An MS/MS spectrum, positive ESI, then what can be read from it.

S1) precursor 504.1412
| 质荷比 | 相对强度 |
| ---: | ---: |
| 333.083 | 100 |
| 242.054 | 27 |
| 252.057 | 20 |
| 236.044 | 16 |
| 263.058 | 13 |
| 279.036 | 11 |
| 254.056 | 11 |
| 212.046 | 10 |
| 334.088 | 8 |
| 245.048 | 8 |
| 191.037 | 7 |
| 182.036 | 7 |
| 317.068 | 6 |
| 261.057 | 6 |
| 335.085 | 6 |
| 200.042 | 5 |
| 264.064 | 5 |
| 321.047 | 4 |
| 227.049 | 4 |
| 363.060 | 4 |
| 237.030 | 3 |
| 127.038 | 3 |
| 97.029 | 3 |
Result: Tentative formulas, best first: C21H27N3NaO8S+ (100% of fragment height). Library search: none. tR 26 s.

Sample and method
Source given for the study: food metagenome
MS platform: maXis
This injection: method: C18 reverse phase, positive ESI, maXis Impact HD; material: food; extract: ethanol-water
Project: GFOP - Food - Plate1-26;28
Keywords: Food, Global FoodOmics, GFOP, Beverage
MassIVE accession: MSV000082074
